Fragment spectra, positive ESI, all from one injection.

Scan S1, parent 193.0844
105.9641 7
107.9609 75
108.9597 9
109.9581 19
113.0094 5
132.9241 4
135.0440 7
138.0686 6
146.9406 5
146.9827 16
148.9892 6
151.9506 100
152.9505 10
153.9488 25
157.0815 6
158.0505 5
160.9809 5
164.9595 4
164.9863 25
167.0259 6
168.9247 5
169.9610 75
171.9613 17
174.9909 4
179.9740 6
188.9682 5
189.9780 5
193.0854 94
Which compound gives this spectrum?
Reads as inorganic or metal-containing ion. (p = 0.80). Elutes at 3.7 min.

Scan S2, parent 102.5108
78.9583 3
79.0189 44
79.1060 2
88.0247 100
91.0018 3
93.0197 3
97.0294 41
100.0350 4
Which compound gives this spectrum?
No annotation. Elutes at 3.7 min.

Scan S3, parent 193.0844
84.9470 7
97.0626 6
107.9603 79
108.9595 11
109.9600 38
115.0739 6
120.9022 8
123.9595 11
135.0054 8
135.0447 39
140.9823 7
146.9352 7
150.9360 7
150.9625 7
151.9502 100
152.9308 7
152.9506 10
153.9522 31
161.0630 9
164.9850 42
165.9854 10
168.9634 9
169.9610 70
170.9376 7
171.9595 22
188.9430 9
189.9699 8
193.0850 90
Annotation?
Reads as inorganic or metal-containing ion. (p = 0.80). Elutes at 3.7 min.

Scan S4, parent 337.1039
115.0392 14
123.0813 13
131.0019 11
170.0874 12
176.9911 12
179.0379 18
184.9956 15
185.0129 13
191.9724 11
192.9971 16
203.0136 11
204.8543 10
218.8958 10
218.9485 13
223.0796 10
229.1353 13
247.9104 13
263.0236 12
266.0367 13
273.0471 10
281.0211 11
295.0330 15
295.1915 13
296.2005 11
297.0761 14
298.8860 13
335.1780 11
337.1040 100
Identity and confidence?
Not annotated. Elutes at 3.7 min.

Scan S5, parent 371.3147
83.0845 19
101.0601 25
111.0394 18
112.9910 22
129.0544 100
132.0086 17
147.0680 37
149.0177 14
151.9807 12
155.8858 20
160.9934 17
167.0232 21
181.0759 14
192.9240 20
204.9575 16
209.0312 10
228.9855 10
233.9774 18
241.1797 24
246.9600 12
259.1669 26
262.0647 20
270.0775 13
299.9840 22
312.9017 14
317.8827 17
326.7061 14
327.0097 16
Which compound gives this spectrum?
Ion formula probably C22H43O4+. This scan alone may not settle the call. Much of the strong signal is not assigned to this ion. Elutes at 3.7 min.

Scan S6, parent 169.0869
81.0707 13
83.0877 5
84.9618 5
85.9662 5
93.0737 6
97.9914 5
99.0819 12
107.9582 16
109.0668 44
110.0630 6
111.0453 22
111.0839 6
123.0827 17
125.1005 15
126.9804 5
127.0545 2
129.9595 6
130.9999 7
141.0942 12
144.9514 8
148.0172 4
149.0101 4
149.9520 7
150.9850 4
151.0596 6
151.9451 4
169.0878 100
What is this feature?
Ion formula probably C9H13O3+. This scan alone may not settle the call. Elutes at 3.7 min.

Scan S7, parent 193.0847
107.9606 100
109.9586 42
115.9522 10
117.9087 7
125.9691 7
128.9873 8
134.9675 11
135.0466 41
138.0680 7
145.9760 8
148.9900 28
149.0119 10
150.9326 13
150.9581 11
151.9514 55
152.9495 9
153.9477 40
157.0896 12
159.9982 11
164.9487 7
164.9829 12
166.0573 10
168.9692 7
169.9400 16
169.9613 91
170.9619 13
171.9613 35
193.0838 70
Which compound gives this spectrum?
Reads as inorganic or metal-containing ion. (p = 0.80). Elutes at 3.7 min.

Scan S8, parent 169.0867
81.0714 17
83.0478 7
84.9600 17
85.0666 8
88.9798 8
102.9476 9
109.0661 100 C7H9O+ (C2H4O2 lost)
110.0703 7
111.0246 12
111.0449 38 C6H7O2+ (C3H6O lost)
119.0260 7
123.0812 87 C8H11O+ (CH2O2 lost)
125.9749 7
126.0560 8
126.9670 6
127.0749 32
128.0841 14
144.9632 8
149.0125 7
149.9558 20
151.0723 21
151.0956 23
154.9664 7
157.9831 10
163.9796 10
163.9996 7
165.0121 11
169.0876 91 C9H13O3+ (precursor)
Which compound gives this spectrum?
C9H13O3+; most likely C9H12O3 as [M+H]+. No structure assigned. (p = 0.84). Elutes at 3.7 min.

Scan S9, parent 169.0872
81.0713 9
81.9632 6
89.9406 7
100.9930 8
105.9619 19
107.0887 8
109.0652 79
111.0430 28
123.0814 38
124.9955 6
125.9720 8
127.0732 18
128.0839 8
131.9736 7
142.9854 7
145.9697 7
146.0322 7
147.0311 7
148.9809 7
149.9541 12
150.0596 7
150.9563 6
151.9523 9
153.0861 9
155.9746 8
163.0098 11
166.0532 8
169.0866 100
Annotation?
Losses from the precursor: CH2O2 to 123.0814. Elutes at 3.7 min.

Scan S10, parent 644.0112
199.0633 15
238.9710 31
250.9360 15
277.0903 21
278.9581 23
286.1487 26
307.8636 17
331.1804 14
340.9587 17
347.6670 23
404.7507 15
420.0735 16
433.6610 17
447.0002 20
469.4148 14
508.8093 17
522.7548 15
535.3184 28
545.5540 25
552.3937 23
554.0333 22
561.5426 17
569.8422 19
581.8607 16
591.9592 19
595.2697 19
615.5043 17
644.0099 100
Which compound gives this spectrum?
Reads as inorganic or metal-containing ion. (p = 0.65). Elutes at 3.7 min.

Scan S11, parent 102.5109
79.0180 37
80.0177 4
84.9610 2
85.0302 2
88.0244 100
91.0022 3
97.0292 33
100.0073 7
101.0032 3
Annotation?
No annotation. Elutes at 3.6 min.

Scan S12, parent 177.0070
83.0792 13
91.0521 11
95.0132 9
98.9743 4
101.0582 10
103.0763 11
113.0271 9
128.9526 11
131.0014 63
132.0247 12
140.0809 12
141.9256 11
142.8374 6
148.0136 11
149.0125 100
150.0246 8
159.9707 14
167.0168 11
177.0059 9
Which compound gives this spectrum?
Reads as metal adduct ion. This scan alone may not settle the call. (p = 0.95). Elutes at 3.7 min.

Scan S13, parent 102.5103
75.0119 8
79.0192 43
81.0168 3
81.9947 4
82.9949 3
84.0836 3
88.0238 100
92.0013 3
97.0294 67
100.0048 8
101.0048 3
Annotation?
No confident match or formula. Elutes at 3.7 min.

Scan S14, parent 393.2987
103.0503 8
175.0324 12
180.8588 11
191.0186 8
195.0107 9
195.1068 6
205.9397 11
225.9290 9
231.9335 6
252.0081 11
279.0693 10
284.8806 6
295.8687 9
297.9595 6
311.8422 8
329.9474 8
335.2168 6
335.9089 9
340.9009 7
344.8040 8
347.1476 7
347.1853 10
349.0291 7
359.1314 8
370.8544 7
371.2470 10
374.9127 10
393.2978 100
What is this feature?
Ion formula probably C22H42NaO4+. This ion alone may not settle the call. Elutes at 3.7 min.

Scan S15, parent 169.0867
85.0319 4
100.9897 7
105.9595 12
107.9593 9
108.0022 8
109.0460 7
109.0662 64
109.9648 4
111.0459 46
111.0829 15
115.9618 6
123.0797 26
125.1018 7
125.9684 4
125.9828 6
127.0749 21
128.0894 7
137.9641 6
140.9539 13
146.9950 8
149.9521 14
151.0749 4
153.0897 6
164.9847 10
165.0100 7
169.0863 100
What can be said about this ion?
Ion formula probably C9H13O3+. This scan alone may not settle the call. Elutes at 3.7 min.

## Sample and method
Sample origin: Mus musculus
Mass spectrometer: maXis 4G
Preparation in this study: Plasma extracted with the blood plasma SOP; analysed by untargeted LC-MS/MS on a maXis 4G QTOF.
This injection: group: germ-free mouse
Study: Nobel twin study blood plasma
Tags: blood, serum, twins, NAFLD, Cirrhosis
